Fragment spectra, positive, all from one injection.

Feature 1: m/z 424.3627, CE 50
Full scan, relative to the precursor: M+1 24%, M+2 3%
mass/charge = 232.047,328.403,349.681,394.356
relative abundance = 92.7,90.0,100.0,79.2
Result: Tentative composition C22H50NO6+. This scan alone may not settle the call. Much of the strong signal is not assigned to this ion. Observed at 19.9 min.

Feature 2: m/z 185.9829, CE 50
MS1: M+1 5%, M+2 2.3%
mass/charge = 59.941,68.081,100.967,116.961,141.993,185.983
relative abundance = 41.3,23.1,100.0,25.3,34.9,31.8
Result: Reads as inorganic or metal-containing ion. Observed at 19.9 min.

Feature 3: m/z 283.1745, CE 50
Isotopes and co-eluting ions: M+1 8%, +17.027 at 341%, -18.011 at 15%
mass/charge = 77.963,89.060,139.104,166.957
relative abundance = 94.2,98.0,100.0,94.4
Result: The ion is C12H27O7+. This scan alone may not settle the call. Much of the strong signal is not assigned to this ion. Observed at 19.9 min.

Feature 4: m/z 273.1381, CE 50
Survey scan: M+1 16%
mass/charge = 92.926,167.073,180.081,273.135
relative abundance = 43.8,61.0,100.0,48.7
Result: Tentative composition C19H17N2+. Observed at 19.9 min.
Chance of each structure for C19H16N2 [M+H]+: N,N'-diphenylbenzenecarboximidamide, c1ccc(N=C(Nc2ccccc2)c2ccccc2)cc1 0.18 | none of these 0.82
Fragment ions: 180.081 C13H10N+ (C6H7N lost) | 167.073 C12H9N+•

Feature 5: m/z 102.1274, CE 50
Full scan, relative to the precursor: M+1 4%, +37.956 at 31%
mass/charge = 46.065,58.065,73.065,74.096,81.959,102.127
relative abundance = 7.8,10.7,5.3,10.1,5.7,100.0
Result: Likely formula C6H15N ([M+H]+, ion C6H16N+). Class: Organonitrogen compounds. Observed at 20.0 min.
Chance of each structure for C6H15N [M+H]+: Triethylamine, CCN(CC)CC 0.30 | hexylamine, CCCCCCN 0.15 | methanidyl(pentan-2-yl)azanium, [CH2-][NH2+]C(C)CCC 0.03 | none of these 0.52
Fragment ions: 102.127 precursor | 74.096 C4H12N+ (C2H4 lost) | 58.065 C3H8N+ (C3H8 lost) | 46.065 C2H8N+ (C4H8 lost)

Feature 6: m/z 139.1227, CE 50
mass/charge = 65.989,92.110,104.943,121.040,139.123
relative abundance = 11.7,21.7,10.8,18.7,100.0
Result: The ion is C8H15N2+. This scan alone may not settle the call. The spectrum may be mixed. Observed at 20.0 min.

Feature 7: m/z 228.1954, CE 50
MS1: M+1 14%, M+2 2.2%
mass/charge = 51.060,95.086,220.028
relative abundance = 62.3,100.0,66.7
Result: The ion is C13H26NO2+. Observed at 20.0 min.

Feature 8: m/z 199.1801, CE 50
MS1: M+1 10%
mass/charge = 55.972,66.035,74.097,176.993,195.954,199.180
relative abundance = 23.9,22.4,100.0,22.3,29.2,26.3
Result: Likely formula C11H22N2O ([M+H]+, ion C11H23N2O+). This scan alone may not settle the call. Observed at 20.0 min.
Chance of each structure for C11H22N2O [M+H]+: 3-cyclohexyl-1,1-diethylurea, CCN(CC)C(=O)NC1CCCCC1 0.34 | none of these 0.66
Fragment ions: 199.180 precursor | 74.097 C4H12N+

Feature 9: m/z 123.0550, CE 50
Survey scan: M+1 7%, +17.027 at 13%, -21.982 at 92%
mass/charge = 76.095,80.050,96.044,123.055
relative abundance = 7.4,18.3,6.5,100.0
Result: Likely formula C6H6N2O ([M+H]+, ion C6H7N2O+). Observed at 20.0 min.
Chance of each structure for C6H6N2O [M+H]+: Nicotinamide, NC(=O)c1cccnc1 0.32 | Isonicotinamide, NC(=O)c1ccncc1 0.13 | none of these 0.55
Fragment ions: 123.055 precursor | 96.044 C5H6NO+ (HCN lost) | 80.050 C5H6N+ (HNCO lost)

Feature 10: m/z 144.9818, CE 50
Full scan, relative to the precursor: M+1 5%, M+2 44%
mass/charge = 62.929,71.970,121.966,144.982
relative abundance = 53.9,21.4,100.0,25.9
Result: Reads as inorganic or metal-containing ion. This scan alone may not settle the call. Observed at 20.0 min.

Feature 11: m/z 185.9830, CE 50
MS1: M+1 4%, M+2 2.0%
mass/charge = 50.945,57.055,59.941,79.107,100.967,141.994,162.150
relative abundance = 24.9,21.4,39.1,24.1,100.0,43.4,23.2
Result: Reads as inorganic or metal-containing ion. This scan alone may not settle the call. Observed at 20.0 min.

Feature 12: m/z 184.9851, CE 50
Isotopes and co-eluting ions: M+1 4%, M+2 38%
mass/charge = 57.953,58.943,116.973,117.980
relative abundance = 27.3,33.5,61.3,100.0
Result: Reads as inorganic or metal-containing ion. Observed at 20.0 min.

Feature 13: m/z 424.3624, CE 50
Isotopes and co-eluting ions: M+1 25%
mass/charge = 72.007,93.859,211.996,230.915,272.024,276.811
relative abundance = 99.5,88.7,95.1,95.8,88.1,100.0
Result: Tentative composition C22H50NO6+. This scan alone may not settle the call. Much of the strong signal is not assigned to this ion. Observed at 20.0 min.

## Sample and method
Instrument: Thermo Orbitrap Exploris 240
Sample metadata: run type: blank
Data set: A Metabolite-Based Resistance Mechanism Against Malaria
